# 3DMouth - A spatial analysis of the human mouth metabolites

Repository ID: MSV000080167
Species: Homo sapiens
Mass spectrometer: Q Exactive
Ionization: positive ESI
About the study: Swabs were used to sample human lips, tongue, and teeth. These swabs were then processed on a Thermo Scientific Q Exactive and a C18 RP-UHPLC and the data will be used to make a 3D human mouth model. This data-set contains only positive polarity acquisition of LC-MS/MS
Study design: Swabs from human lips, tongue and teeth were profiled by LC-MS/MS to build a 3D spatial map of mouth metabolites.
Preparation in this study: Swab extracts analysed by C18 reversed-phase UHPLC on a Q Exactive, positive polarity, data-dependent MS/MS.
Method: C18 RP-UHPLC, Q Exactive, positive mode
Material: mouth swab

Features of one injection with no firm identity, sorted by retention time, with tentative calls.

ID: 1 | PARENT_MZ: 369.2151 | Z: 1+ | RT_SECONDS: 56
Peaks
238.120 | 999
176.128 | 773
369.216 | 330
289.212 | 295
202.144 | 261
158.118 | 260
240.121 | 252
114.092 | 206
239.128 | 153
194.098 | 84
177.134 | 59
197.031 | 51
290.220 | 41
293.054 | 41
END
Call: Ranked ion formulas (unconfirmed): C17H29N4O5+, score 0.12.

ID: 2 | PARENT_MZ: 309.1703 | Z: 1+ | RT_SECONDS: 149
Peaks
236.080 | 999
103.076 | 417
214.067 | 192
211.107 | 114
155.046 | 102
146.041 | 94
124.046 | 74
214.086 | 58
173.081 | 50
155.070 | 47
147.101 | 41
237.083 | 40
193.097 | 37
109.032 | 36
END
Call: Probably not a sample metabolite as such: calcium adduct ion, CaC14H27N3O2+. Confidence 0.54.

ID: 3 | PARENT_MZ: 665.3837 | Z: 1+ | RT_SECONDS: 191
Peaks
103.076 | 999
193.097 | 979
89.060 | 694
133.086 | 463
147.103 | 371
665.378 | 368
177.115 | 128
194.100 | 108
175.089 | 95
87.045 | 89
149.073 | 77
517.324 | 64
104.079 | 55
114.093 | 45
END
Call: By mass alone: 89.060 C4H9O2+, 87.045 C4H7O2+.

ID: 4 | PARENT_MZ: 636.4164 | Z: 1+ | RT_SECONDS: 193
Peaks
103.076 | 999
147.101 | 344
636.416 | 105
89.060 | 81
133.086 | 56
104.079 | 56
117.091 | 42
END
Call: Likely formula C28H58O14 ([M+NH4]+, ion C28H62NO14+). Confidence 0.87.
Fragment ions: 89.060: C4H9O2+; 103.076: C5H11O2+; 117.091: C6H13O2+; 133.086: C6H13O3+; 147.101: C7H15O3+; 636.416: precursor
Chance of each structure for C28H58O14 [M+NH4]+: COCCOCCOCCOCCOCCOCCOCCOCCOCCOCCOCCOCCOCCOC, p=49%; other, p=51%

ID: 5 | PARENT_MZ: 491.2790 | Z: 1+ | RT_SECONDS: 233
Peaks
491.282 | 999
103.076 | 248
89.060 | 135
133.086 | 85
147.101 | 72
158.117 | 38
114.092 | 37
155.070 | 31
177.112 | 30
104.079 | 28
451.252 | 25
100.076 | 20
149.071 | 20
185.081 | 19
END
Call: By mass alone: 89.060 C4H9O2+.

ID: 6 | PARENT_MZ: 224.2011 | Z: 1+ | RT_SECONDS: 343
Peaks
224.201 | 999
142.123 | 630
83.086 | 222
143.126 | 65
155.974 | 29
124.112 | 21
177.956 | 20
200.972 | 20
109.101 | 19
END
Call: Likely formula C14H25NO ([M+H]+, ion C14H26NO+). Confidence 0.90.
Fragment ions: 83.086: C6H11+; 142.123: C8H16NO+ (C6H10 lost); 224.201: precursor

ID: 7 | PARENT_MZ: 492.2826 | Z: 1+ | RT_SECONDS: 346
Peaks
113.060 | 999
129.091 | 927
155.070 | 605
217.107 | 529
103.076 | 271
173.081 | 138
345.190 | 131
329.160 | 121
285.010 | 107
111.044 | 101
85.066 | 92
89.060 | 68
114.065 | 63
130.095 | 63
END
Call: By mass alone: 89.060 C4H9O2+, 85.066 C5H9O+. Ranked ion formulas (unconfirmed): C27H42NO5S+, score 0.11.

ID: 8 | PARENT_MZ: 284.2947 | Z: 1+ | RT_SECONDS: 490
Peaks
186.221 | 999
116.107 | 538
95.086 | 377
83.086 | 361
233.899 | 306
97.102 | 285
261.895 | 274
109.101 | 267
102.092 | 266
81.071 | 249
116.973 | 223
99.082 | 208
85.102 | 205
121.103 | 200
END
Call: Ranked ion formulas (unconfirmed): C18H38NO+, score 0.71. If right, neutral C18H37NO, [M+H]+. Assuming C18H38NO+: assigned ions: 186.221 C12H28N+, 121.103 C9H13+, 116.107 C6H14NO+, 109.101 C8H13+, 102.092 C5H12NO+, 99.082 C6H11O+, 97.102 C7H13+, 95.086 C7H11+, 85.102 C6H13+, 83.086 C6H11+, 81.071 C6H9+.

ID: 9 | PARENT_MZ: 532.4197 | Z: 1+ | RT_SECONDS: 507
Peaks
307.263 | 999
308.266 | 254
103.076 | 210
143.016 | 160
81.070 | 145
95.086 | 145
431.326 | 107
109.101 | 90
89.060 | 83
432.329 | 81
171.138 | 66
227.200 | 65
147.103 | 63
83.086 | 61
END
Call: Likely formula C29H54O7 ([M+NH4]+, ion C29H58NO7+). Much of the strong signal is not assigned to this ion.

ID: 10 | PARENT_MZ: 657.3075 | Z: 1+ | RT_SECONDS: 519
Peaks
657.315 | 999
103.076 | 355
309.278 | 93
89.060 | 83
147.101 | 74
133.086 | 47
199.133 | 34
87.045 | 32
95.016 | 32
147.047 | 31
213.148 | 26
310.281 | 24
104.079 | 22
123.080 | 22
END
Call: By mass alone: 89.060 C4H9O2+, 87.045 C4H7O2+.

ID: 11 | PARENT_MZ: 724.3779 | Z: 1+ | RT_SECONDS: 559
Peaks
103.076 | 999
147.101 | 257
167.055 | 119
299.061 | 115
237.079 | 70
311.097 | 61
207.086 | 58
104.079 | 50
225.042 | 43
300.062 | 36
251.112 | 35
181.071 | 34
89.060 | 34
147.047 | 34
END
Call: Ranked ion formulas (unconfirmed): C33H58NO16+, score 0.37.

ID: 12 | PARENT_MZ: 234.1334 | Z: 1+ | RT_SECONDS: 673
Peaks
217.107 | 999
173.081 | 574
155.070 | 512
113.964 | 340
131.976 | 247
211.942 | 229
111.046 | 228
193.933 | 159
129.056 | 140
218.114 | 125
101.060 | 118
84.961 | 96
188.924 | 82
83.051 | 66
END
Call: [M+NH4]+ of C10H16O5; a weak lead is Lactone G (AA-DEG), O=C1CCCCC(=O)OCCOCCO1 or something close to it. Confidence 0.66.
Fragment ions: 83.051: C5H7O+; 101.060: C5H9O2+; 111.046: C6H7O2+; 129.056: C6H9O3+; 173.081: C8H13O4+ (C2H7NO lost); 217.107: C10H17O5+ (NH3 lost)
Chance of each structure for C10H16O5 [M+NH4]+: Lactone G (AA-DEG), O=C1CCCCC(=O)OCCOCCO1, p=43%; 1,2,7-trioxacyclotridecane-8,13-dione, O=C1CCCCC(=O)OOCCCCO1, p=3%; other, p=54%
